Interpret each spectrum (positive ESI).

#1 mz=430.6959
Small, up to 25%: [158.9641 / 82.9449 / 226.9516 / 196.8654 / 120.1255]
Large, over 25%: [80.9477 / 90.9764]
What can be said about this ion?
Likely inorganic or metal-containing ion. Confidence 0.80. Retention 8.4 min. Energy setting: 50.

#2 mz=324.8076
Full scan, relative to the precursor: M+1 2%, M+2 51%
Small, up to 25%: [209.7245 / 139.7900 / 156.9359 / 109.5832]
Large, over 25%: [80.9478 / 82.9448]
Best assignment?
Likely inorganic or metal-containing ion. This scan alone may not settle the call. Confidence 0.78. Retention 8.5 min. Energy setting: 50.

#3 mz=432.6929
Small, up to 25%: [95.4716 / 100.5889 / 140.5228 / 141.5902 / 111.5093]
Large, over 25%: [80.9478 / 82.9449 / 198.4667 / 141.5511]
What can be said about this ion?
Likely inorganic or metal-containing ion. This scan alone may not settle the call. Confidence 0.78. Retention 8.5 min. Energy setting: 50.

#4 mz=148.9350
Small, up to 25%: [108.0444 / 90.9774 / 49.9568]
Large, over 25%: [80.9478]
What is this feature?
Reads as salt cluster ion (CHO2ClNa3+). Confidence 0.97. Retention 8.5 min. Energy setting: 50.

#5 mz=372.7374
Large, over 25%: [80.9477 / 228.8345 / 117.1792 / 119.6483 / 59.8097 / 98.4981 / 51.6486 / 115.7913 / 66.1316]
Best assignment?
Likely inorganic or metal-containing ion. This scan alone may not settle the call. Confidence 0.78. Retention 8.5 min. Energy setting: 50.

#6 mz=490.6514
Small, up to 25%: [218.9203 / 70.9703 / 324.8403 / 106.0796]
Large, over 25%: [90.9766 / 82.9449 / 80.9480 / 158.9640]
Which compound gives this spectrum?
Likely inorganic or metal-containing ion. Confidence 0.80. Retention 8.5 min. Energy setting: 50.

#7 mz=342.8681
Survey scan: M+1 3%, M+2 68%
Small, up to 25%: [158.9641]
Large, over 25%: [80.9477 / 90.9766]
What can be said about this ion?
Likely inorganic or metal-containing ion. Confidence 0.80. Retention 8.5 min. Energy setting: 50.

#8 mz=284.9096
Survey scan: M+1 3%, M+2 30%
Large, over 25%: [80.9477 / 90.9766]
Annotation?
Reads as salt cluster ion (C3H3O6ClNa5+). Confidence 0.95. Retention 8.5 min. Energy setting: 50.

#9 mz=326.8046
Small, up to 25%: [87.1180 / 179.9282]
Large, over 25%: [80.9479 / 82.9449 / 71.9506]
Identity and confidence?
Likely inorganic or metal-containing ion. Confidence 0.65. Retention 8.5 min. Energy setting: 50.

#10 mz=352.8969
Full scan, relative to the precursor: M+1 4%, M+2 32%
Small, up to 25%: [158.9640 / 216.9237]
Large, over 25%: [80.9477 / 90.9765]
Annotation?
Likely inorganic or metal-containing ion. Confidence 0.80. Retention 8.5 min. Energy setting: 50.

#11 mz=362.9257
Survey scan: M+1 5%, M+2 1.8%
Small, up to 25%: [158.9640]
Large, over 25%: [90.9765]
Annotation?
Reads as salt cluster ion (C5H5O10Na6+). Confidence 0.94. Retention 8.5 min. Energy setting: 50.

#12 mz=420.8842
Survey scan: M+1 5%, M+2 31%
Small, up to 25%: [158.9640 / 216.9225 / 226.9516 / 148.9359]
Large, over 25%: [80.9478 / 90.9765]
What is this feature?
Likely inorganic or metal-containing ion. Confidence 0.80. Retention 8.5 min. Energy setting: 50.

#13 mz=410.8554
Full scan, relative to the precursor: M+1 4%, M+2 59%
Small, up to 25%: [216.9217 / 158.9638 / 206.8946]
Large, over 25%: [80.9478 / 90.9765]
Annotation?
Likely inorganic or metal-containing ion. Confidence 0.80. Retention 8.5 min. Energy setting: 50.

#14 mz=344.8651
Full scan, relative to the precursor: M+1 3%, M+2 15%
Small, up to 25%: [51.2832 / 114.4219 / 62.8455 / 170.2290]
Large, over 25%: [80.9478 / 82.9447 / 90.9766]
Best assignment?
Likely inorganic or metal-containing ion. Confidence 0.80. Retention 8.5 min. Energy setting: 50.

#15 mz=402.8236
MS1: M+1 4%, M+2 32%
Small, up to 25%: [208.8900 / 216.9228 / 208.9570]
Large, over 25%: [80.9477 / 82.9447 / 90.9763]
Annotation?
Likely inorganic or metal-containing ion. Confidence 0.80. Retention 8.5 min. Energy setting: 50.

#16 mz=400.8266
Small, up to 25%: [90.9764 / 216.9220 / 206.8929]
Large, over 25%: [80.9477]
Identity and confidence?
Likely inorganic or metal-containing ion. Confidence 0.80. Retention 8.5 min. Energy setting: 50.

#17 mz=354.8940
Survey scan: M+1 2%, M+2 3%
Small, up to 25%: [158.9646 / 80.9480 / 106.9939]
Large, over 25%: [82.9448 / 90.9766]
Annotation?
Likely inorganic or metal-containing ion. Confidence 0.80. Retention 8.5 min. Energy setting: 50.

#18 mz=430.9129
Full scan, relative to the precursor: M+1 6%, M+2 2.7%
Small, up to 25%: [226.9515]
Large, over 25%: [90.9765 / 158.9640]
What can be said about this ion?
Reads as salt cluster ion (C6H6O12Na7+). Confidence 0.84. Retention 8.5 min. Energy setting: 50.

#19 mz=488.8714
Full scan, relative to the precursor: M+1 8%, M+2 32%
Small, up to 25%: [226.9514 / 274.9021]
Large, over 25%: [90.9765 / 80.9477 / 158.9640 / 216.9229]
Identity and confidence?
Likely inorganic or metal-containing ion. Confidence 0.80. Retention 8.5 min. Energy setting: 50.

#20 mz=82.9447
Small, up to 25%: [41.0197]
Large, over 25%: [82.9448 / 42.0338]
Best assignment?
Tentative composition CHCl2+. Possibly formed in the source. Retention 8.5 min. Energy setting: 50.

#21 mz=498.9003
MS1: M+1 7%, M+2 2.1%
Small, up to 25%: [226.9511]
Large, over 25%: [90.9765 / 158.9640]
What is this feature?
Reads as salt cluster ion (C7H3O10F6Na6+). Confidence 0.96. Retention 8.5 min. Energy setting: 50.

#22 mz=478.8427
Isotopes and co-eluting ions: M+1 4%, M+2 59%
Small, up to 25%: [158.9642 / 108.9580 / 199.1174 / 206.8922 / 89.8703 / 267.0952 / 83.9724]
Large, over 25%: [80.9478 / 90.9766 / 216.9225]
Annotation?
Likely inorganic or metal-containing ion. Confidence 0.80. Retention 8.5 min. Energy setting: 50.

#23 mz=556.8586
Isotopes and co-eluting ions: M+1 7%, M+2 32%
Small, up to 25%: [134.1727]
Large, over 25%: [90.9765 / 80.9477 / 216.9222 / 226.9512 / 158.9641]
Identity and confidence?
Likely inorganic or metal-containing ion. Confidence 0.80. Retention 8.5 min. Energy setting: 50.

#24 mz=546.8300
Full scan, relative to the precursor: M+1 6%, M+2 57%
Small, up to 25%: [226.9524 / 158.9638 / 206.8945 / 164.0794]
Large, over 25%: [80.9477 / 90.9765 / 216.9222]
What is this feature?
Likely inorganic or metal-containing ion. Confidence 0.80. Retention 8.5 min. Energy setting: 50.

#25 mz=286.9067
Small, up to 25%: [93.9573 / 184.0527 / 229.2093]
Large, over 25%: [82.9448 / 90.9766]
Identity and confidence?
Likely inorganic or metal-containing ion. Confidence 0.65. Retention 8.5 min. Energy setting: 50.

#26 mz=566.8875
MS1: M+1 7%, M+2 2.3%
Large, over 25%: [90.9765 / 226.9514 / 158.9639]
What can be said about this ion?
Likely inorganic or metal-containing ion. Confidence 0.80. Retention 8.5 min. Energy setting: 50.

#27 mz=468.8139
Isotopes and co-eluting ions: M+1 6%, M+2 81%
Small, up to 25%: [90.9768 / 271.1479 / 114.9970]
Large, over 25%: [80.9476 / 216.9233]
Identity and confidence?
Likely inorganic or metal-containing ion. Confidence 0.80. Retention 8.5 min. Energy setting: 50.

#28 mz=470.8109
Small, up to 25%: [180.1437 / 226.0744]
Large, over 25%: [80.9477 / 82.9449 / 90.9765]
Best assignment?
Likely inorganic or metal-containing ion. Confidence 0.80. Retention 8.5 min. Energy setting: 50.

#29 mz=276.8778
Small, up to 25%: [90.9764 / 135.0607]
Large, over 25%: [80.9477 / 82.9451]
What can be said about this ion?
Likely inorganic or metal-containing ion. Confidence 0.80. Retention 8.5 min. Energy setting: 50.

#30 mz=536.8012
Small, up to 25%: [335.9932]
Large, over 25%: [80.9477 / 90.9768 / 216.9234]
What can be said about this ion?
Likely inorganic or metal-containing ion. Confidence 0.80. Retention 8.5 min. Energy setting: 50.

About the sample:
Organism: Homo sapiens (uninfected)
Acquired on: Thermo Orbitrap Exploris 240
Run details: dose: 41 µM; material: red blood cells; time: 8 h; health: uninfected; chromatography: HILIC; Atlantis Premier BEH Z-HILIC (100 x 2.1mm, 1.7um)
Study: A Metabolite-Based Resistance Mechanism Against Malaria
